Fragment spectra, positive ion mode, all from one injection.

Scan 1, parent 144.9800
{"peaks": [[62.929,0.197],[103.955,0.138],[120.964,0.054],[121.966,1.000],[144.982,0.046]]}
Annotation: Likely inorganic or metal-containing ion. This scan alone may not settle the call. (p = 0.78). Observed at 9.7 min.

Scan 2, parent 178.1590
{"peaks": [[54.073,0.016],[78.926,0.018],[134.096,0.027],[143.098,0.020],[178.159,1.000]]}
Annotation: C12H20N+; most likely C12H19N as [M+H]+. No structure assigned. Observed at 9.7 min.

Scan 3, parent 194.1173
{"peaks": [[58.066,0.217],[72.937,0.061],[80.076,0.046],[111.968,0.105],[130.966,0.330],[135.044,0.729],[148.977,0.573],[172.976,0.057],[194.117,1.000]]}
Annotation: C11H16NO2+; most likely C11H16NO2 as [M]+. No structure assigned. Observed at 9.3 min.

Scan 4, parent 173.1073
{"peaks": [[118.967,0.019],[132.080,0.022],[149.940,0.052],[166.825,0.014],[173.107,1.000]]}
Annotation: Best ion formula, uncertain: C11H13N2+. This scan alone may not settle the call. Observed at 9.5 min.

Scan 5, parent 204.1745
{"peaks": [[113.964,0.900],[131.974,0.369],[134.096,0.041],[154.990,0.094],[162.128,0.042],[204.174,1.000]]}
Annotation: Best ion formula, uncertain: C14H22N+. This scan alone may not settle the call. Much of the strong signal is not assigned to this ion. Observed at 9.4 min.

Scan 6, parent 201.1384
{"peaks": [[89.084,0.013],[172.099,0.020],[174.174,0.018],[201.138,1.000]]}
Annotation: C13H17N2+; most likely C13H16N2 as [M+H]+. No structure assigned. Observed at 9.2 min.

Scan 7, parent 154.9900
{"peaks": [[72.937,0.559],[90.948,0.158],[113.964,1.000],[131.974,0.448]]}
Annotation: Likely inorganic or metal-containing ion. (p = 0.80). Observed at 9.4 min.

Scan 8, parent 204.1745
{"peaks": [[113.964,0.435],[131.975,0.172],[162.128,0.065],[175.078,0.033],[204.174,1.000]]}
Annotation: Best ion formula, uncertain: C14H22N+. This scan alone may not settle the call. Observed at 9.5 min.

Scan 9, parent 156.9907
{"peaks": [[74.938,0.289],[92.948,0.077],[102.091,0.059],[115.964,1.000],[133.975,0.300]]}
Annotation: Likely inorganic or metal-containing ion. (p = 0.80). Observed at 9.7 min.

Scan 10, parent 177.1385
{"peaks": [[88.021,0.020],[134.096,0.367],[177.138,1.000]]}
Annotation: C11H17N2+; most likely C11H16N2 as [M+H]+. No structure assigned. (p = 0.87). Observed at 9.3 min.
Peaks:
134.096: C9H12N+
177.138: C11H17N2+ precursor

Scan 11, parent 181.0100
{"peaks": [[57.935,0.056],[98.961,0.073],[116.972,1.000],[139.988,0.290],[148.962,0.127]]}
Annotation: Likely inorganic or metal-containing ion. (p = 0.80). Observed at 9.4 min.

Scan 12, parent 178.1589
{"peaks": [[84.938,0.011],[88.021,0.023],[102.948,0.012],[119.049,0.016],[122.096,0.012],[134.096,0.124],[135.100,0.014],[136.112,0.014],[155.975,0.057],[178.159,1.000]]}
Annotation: C12H20N+; most likely C12H19N as [M+H]+. No structure assigned. (p = 0.73). Observed at 9.3 min.
Peaks:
122.096: C8H12N+
134.096: C9H12N+
136.112: C9H14N+
178.159: C12H20N+ precursor

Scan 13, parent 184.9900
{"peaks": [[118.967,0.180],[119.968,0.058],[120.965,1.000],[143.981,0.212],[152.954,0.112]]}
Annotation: Likely inorganic or metal-containing ion. (p = 0.80). Observed at 9.5 min.

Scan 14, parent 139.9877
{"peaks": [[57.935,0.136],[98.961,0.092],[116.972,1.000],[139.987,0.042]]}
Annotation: Likely inorganic or metal-containing ion. (p = 0.80). Observed at 9.5 min.

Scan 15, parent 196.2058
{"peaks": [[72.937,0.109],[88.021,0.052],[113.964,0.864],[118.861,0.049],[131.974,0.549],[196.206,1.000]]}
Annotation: Likely inorganic or metal-containing ion. (p = 0.80). Observed at 9.4 min.

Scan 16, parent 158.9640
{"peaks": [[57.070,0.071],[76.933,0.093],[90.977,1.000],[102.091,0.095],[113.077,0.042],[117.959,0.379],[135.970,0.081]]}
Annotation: Likely inorganic or metal-containing ion. (p = 0.80). Observed at 9.3 min.

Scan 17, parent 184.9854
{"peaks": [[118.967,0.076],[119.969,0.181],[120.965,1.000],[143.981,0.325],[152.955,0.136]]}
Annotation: Likely inorganic or metal-containing ion. (p = 0.80). Observed at 9.4 min.

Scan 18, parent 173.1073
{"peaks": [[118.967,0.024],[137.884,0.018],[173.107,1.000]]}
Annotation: The ion is C11H13N2+. This scan alone may not settle the call. Observed at 9.7 min.

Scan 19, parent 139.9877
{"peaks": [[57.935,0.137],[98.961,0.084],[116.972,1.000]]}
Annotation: Likely inorganic or metal-containing ion. This scan alone may not settle the call. (p = 0.78). Observed at 9.3 min.

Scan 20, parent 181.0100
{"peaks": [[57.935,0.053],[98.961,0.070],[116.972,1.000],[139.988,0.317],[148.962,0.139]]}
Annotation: Likely inorganic or metal-containing ion. (p = 0.80). Observed at 9.7 min.

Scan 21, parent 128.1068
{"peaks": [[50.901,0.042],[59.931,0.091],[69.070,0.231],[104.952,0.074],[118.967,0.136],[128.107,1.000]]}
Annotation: The ion is C7H14NO+. Observed at 9.8 min.

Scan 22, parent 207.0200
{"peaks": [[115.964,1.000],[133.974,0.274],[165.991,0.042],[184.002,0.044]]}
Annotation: Likely inorganic or metal-containing ion. This scan alone may not settle the call. (p = 0.78). Observed at 9.3 min.

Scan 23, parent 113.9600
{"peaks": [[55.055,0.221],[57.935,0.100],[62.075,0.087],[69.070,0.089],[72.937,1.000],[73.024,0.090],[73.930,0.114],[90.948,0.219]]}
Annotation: Likely inorganic or metal-containing ion. (p = 0.80). Observed at 9.3 min.

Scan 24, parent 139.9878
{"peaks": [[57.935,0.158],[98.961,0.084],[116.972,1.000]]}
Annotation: Likely inorganic or metal-containing ion. (p = 0.80). Observed at 9.6 min.

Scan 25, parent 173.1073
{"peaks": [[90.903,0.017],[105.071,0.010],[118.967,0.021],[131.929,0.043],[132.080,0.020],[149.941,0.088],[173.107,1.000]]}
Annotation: Likely inorganic or metal-containing ion. (p = 0.80). Observed at 9.3 min.

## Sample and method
Instrument: Q Exactive
Run type: blank
Method: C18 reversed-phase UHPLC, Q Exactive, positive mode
Project: SEED - Rat Cecum
